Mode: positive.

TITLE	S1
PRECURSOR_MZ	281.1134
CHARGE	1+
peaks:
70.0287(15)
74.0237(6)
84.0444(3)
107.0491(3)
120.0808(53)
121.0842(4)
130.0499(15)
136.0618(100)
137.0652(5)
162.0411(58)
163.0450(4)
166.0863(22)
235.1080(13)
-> Composition C13H17N2O5+; not identified further. Retention 293 s. Collision energy 35.

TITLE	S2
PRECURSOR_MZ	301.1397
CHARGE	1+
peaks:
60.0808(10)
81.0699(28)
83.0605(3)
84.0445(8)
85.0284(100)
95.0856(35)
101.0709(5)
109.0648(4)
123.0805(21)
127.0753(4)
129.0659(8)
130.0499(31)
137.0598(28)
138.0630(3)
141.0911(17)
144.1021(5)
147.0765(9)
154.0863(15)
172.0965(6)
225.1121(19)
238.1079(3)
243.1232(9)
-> Tentative composition C13H21N2O6+. Estimated probability 0.81. Retention 294 s. Collision energy 35.
Assigned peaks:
243.1232 C12H19O5+ (loss of CH2N2O)
225.1121 C12H17O4+ (loss of CH4N2O2)
172.0965 C8H14NO3+
154.0863 C8H12NO2+
147.0765 C5H11N2O3+
144.1021 C7H14NO2+
141.0911 C8H13O2+
137.0598 C8H9O2+
130.0499 C5H8NO3+
129.0659 C5H9N2O2+
127.0753 C7H11O2+
123.0805 C8H11O+
109.0648 C7H9O+
101.0709 C4H9N2O+
95.0856 C7H11+
85.0284 C4H5O2+
84.0445 C4H6NO+
81.0699 C6H9+
60.0808 C3H10N+

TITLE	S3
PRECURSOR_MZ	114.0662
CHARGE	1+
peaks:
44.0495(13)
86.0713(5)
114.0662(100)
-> Likely Creatinine, CN1CC(=O)NC1=N (C4H7N3O, [M+H]+). Estimated probability 0.85. Retention 294 s. Collision energy 35.
Assigned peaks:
114.0662 C4H8N3O+ precursor
86.0713 C3H8N3+ (loss of CO)
44.0495 C2H6N+ (loss of C2H2N2O)
Chance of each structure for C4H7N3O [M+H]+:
Creatinine, CN1CC(=O)NC1=N, p=0.85
something else, p=0.15

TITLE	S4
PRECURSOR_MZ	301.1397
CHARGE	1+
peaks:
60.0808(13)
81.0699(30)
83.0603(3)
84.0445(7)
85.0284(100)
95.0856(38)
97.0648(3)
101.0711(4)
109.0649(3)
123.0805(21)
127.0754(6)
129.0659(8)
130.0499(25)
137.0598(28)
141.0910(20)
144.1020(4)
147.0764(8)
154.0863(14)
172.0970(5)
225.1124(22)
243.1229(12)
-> Tentative composition C13H21N2O6+. Estimated probability 0.81. Retention 294 s. Collision energy 35.
Assigned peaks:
243.1229 C12H19O5+ (loss of CH2N2O)
225.1124 C12H17O4+ (loss of CH4N2O2)
172.0970 C8H14NO3+
154.0863 C8H12NO2+
147.0764 C5H11N2O3+
141.0910 C8H13O2+
137.0598 C8H9O2+
130.0499 C5H8NO3+
129.0659 C5H9N2O2+
127.0754 C7H11O2+
123.0805 C8H11O+
95.0856 C7H11+
85.0284 C4H5O2+
84.0445 C4H6NO+
81.0699 C6H9+
60.0808 C3H10N+

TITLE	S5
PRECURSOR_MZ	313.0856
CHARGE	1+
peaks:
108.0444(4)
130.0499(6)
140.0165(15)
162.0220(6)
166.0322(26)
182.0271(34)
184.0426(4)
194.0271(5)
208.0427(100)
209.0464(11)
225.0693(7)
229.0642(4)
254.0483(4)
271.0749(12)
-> Likely Acetaminophen mercapturate, CC(=O)Nc1ccc(O)c(SCC(NC(C)=O)C(=O)O)c1 (C13H16N2O5S, [M+H]+). Likely class: Carboxylic acids and derivatives. Estimated probability 0.75. Retention 294 s. Collision energy 35.
Assigned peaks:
271.0749 C11H15N2O4S+ (loss of C2H2O)
225.0693 C10H13N2O2S+ (loss of C3H4O3)
208.0427 C10H10NO2S+
194.0271 C9H8NO2S+
182.0271 C8H8NO2S+ (*Sc1cc(NC(C)=O)ccc1O)
166.0322 C8H8NOS+
162.0220 C5H8NO3S+ (*SCC(NC(C)=O)C(=O)O)
140.0165 C6H6NOS+
130.0499 C5H8NO3+ (*CC(NC(C)=O)C(=O)O)
108.0444 C6H6NO+
Chance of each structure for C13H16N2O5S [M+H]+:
Acetaminophen mercapturate, CC(=O)Nc1ccc(O)c(SCC(NC(C)=O)C(=O)O)c1, p=0.75
something else, p=0.25

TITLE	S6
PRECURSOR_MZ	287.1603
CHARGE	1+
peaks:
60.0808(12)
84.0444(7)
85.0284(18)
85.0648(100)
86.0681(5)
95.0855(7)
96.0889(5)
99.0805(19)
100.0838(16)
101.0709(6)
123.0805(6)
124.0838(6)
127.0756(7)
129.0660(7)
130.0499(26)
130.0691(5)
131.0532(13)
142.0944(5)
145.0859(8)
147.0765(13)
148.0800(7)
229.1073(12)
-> Ion C13H23N2O5+, likely [M+H]+ of C13H22N2O5; structure open. Likely class: Carboxylic acids and derivatives. Estimated probability 0.77. Retention 295 s. Collision energy 35.
Assigned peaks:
229.1073 C11H17O5+ (loss of C2H6N2)
147.0765 C5H11N2O3+
145.0859 C7H13O3+
130.0499 C5H8NO3+
129.0660 C5H9N2O2+
127.0756 C7H11O2+
123.0805 C8H11O+
101.0709 C4H9N2O+
99.0805 C6H11O+
95.0855 C7H11+
85.0648 C5H9O+
85.0284 C4H5O2+
84.0444 C4H6NO+
60.0808 C3H10N+

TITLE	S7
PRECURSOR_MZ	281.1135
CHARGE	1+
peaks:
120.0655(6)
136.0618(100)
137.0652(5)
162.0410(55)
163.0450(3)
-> Composition C13H17N2O5+; not identified further. This scan alone may not settle the call. The spectrum may be mixed. Retention 295 s. Collision energy 35.

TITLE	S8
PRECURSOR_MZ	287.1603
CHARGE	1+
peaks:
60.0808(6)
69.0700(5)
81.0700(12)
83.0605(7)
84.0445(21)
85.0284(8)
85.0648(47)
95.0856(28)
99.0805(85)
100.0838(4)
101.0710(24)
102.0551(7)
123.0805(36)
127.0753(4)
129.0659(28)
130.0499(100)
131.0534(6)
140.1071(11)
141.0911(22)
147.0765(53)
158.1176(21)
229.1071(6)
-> Ion C13H23N2O5+, likely [M+H]+ of C13H22N2O5; structure open. Estimated probability 0.81. Retention 295 s. Collision energy 35.
Assigned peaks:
229.1071 C11H17O5+ (loss of C2H6N2)
158.1176 C8H16NO2+
147.0765 C5H11N2O3+
141.0911 C8H13O2+
140.1071 C8H14NO+
130.0499 C5H8NO3+
129.0659 C5H9N2O2+
127.0753 C7H11O2+
123.0805 C8H11O+
102.0551 C4H8NO2+
101.0710 C4H9N2O+
99.0805 C6H11O+
95.0856 C7H11+
85.0648 C5H9O+
85.0284 C4H5O2+
84.0445 C4H6NO+
83.0605 C4H7N2+
81.0700 C6H9+
69.0700 C5H9+
60.0808 C3H10N+

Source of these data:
Mass spectrometer: Thermo Orbitrap Exploris 480
Study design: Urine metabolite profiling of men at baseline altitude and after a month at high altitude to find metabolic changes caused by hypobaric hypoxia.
Run type: pooled QC
Run details: material: Urine; chromatography: Reversed phase; ACQUITY UPLC HSS C18 (100 x 2.1mm,1.8um)
Dataset: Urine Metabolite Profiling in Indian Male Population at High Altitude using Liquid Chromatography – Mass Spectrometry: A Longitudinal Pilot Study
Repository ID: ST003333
